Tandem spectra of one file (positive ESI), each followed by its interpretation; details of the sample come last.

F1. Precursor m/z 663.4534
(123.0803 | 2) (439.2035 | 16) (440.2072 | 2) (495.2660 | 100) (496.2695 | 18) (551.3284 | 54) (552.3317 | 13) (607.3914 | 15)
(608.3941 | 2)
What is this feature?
[M+H]+ of C42H63O4P, probably Tris(2,4-di-tert-butylphenyl)phosphate, CC(C)(C)c1ccc(OP(=O)(Oc2ccc(C(C)(C)C)cc2C(C)(C)C)Oc2ccc(C(C)(C)C)cc2C(C)(C)C)c(C(C)(C)C)c1. Likely class: Organic phosphoric acids and derivatives. (p = 0.84). RT = 8.6 min.
Possible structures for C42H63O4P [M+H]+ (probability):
- Tris(2,4-di-tert-butylphenyl)phosphate, CC(C)(C)c1ccc(OP(=O)(Oc2ccc(C(C)(C)C)cc2C(C)(C)C)Oc2ccc(C(C)(C)C)cc2C(C)(C)C)c(C(C)(C)C)c1 (0.84)
- something else (0.16)
Peak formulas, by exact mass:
- m/z 607.3914 C38H56O4P+ loss of C4H8
- m/z 551.3284 C34H48O4P+
- m/z 495.2660 C30H40O4P+
- m/z 439.2035 C26H32O4P+

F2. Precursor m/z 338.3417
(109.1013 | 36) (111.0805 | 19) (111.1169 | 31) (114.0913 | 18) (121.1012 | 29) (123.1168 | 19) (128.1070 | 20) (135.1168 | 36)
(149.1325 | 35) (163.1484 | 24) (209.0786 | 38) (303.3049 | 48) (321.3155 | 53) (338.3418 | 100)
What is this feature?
A weak lead: FA 22:1 amide, C22H43NO, [M+H]+. (p = 0.59). RT = 8.4 min.
Peak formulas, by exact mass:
- m/z 338.3418 precursor
- m/z 321.3155 C22H41O+ loss of NH3
- m/z 303.3049 C22H39+ loss of H2O + NH3
- m/z 163.1484 C12H19+
- m/z 149.1325 C11H17+
- m/z 135.1168 C10H15+
- m/z 128.1070 C7H14NO+
- m/z 123.1168 C9H15+
- m/z 121.1012 C9H13+
- m/z 114.0913 C6H12NO+
- m/z 111.1169 C8H15+
- m/z 111.0805 C7H11O+
- m/z 109.1013 C8H13+

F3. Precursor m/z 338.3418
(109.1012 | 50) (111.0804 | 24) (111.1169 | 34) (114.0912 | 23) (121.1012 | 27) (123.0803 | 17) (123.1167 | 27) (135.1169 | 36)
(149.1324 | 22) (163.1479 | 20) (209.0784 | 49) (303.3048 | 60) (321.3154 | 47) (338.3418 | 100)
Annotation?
A weak lead: FA 22:1 amide, C22H43NO, [M+H]+. (p = 0.58). RT = 8.3 min.
Peak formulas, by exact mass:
- m/z 338.3418 precursor
- m/z 321.3154 C22H41O+ loss of NH3
- m/z 303.3048 C22H39+ loss of H2O + NH3
- m/z 163.1479 C12H19+
- m/z 149.1324 C11H17+
- m/z 135.1169 C10H15+
- m/z 123.1167 C9H15+
- m/z 123.0803 C8H11O+
- m/z 121.1012 C9H13+
- m/z 114.0912 C6H12NO+
- m/z 111.1169 C8H15+
- m/z 111.0804 C7H11O+
- m/z 109.1012 C8H13+

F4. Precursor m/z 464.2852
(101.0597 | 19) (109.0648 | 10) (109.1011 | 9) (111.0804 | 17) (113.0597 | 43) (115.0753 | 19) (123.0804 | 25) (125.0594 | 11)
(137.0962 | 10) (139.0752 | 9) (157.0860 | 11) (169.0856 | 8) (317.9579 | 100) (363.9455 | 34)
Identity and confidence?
C22H42NO9+; most likely C22H38O9 as [M+NH4]+. No structure assigned. A better scan would help confirm this. (p = 0.81). RT = 6.2 min.
Peak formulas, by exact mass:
- m/z 169.0856 C9H13O3+
- m/z 157.0860 C8H13O3+
- m/z 139.0752 C8H11O2+
- m/z 137.0962 C9H13O+
- m/z 125.0594 C7H9O2+
- m/z 123.0804 C8H11O+
- m/z 115.0753 C6H11O2+
- m/z 113.0597 C6H9O2+
- m/z 111.0804 C7H11O+
- m/z 109.1011 C8H13+
- m/z 109.0648 C7H9O+
- m/z 101.0597 C5H9O2+

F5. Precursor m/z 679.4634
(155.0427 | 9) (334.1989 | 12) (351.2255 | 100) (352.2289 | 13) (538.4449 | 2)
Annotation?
Ion formula probably C34H64N4NaO8+. Another ion of the same compound would help confirm this. (p = 0.61). RT = 6.7 min.
Peak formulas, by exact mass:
- m/z 155.0427 C4H8N2NaO3+

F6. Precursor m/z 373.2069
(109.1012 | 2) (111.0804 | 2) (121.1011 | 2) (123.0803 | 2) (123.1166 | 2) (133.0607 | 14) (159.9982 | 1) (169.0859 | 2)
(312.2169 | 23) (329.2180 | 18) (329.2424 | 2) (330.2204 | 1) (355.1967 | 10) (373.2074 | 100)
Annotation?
Precursor loses H2O to 355.1967, CO2 to 329.2180. Tentative formulas, best first: C16H29N4O6+ (score 0.52, explains 89%). If right, neutral C16H28N4O6, [M+H]+. Under C16H29N4O6+: main product ions: 355.1967 C16H27N4O5+, 329.2180 C15H29N4O4+, 169.0859 C9H13O3+, 159.9982 C3H2N3O5+, 133.0607 C4H9N2O3+, 123.1166 C9H15+, 123.0803 C8H11O+, 121.1011 C9H13+, 111.0804 C7H11O+, 109.1012 C8H13+. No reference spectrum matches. RT = 6.6 min

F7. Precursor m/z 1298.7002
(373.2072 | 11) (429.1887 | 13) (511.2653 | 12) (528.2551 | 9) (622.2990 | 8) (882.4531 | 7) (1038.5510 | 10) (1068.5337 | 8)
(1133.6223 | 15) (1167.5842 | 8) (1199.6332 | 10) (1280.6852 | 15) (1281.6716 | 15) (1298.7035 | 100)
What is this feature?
Ion formula probably C67H92N15O12+. Likely class: Carboxylic acids and derivatives. A better scan would help confirm this. (p = 0.81). RT = 6.6 min.
Peak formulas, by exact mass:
- m/z 1298.7035 precursor
- m/z 1199.6332 C62H83N14O11+ loss of C5H9NO
- m/z 1167.5842 C63H79N10O12+

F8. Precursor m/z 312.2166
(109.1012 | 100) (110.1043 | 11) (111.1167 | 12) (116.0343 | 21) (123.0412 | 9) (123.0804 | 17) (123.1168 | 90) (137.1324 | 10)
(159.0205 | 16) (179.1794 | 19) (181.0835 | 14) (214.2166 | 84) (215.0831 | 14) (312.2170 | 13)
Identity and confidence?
Ion formula probably C17H30NO4+. (p = 0.89). RT = 6.7 min.
Peak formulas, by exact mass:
- m/z 312.2170 precursor
- m/z 214.2166 C13H28NO+ loss of C4H2O3
- m/z 179.1794 C13H23+
- m/z 137.1324 C10H17+
- m/z 123.1168 C9H15+
- m/z 123.0804 C8H11O+
- m/z 116.0343 C4H6NO3+
- m/z 111.1167 C8H15+
- m/z 109.1012 C8H13+

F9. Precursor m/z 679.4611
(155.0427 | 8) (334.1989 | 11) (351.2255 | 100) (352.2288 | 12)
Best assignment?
Ion formula probably C34H64N4NaO8+. Another ion of the same compound would help confirm this. (p = 0.65). RT = 6.6 min.
Peak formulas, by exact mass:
- m/z 155.0427 C4H8N2NaO3+

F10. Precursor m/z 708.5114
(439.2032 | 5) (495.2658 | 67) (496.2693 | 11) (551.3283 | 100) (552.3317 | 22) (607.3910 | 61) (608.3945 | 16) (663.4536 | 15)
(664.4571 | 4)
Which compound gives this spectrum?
Precursor loses C2H7N to 663.4536. Tentative formulas, best first: C44H71NO4P+ (score 0.16, explains 70%). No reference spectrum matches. RT = 8.5 min

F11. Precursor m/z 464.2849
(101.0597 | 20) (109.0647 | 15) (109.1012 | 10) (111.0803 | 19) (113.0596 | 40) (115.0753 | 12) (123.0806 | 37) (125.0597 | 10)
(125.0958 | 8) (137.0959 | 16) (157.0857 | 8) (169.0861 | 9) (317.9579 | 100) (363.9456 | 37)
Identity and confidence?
C22H42NO9+; most likely C22H38O9 as [M+NH4]+. No structure assigned. A better scan would help confirm this. (p = 0.81). RT = 6.4 min.
Peak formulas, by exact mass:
- m/z 169.0861 C9H13O3+
- m/z 157.0857 C8H13O3+
- m/z 137.0959 C9H13O+
- m/z 125.0958 C8H13O+
- m/z 125.0597 C7H9O2+
- m/z 123.0806 C8H11O+
- m/z 115.0753 C6H11O2+
- m/z 113.0596 C6H9O2+
- m/z 111.0803 C7H11O+
- m/z 109.1012 C8H13+
- m/z 109.0647 C7H9O+
- m/z 101.0597 C5H9O2+

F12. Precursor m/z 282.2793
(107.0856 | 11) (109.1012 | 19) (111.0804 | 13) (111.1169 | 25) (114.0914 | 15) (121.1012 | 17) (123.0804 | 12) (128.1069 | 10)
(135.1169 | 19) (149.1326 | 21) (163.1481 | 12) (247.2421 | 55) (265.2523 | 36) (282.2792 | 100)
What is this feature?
A weak lead: FA 18:1 amide, C18H35NO, [M+H]+. (p = 0.51). RT = 8.3 min.
Peak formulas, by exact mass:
- m/z 282.2792 precursor
- m/z 265.2523 C18H33O+ loss of NH3
- m/z 247.2421 C18H31+ loss of H2O + NH3
- m/z 149.1326 C11H17+
- m/z 135.1169 C10H15+
- m/z 128.1069 C7H14NO+
- m/z 123.0804 C8H11O+
- m/z 121.1012 C9H13+
- m/z 114.0914 C6H12NO+
- m/z 111.1169 C8H15+
- m/z 111.0804 C7H11O+
- m/z 109.1012 C8H13+
- m/z 107.0856 C8H11+

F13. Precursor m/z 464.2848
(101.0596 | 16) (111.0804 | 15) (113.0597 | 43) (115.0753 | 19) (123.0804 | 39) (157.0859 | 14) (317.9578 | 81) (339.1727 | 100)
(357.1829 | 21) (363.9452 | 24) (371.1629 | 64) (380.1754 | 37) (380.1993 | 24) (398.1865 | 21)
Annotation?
The ion is C22H42NO9+. A better scan would help confirm this. Some main peaks are unassigned, so the spectrum may be mixed. RT = 6.6 min

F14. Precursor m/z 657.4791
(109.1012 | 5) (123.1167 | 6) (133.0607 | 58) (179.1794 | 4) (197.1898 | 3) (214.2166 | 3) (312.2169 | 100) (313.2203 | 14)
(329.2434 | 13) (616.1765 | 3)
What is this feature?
C34H65N4O8+; most likely C17H32N2O4 as [2M+H]+. No structure assigned. Another ion of the same compound would help confirm this. (p = 0.76). RT = 6.7 min.
Peak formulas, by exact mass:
- m/z 329.2434 C17H33N2O4+
- m/z 312.2169 C17H30NO4+
- m/z 133.0607 C4H9N2O3+
- m/z 123.1167 C9H15+
- m/z 109.1012 C8H13+

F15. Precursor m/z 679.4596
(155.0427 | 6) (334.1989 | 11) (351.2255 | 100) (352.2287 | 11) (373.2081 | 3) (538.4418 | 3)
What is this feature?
C34H64N4NaO8+; most likely C17H32N2O4 as [2M+Na]+. No structure assigned. Likely class: Carboxylic acids and derivatives. Another ion of the same compound would help confirm this. (p = 0.82). RT = 6.7 min.
Peak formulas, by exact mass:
- m/z 155.0427 C4H8N2NaO3+

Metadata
Organism: Brevibacillus sp. BC25
Mass spectrometer: Q Exactive
Strain: Brevibacillus sp. BC25
Material: culture supernatant
Extract: methanol-water (1:1)
Medium: R2A
Method: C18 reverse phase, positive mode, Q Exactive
Data set: Populus trees 153 microbial isolates
MassIVE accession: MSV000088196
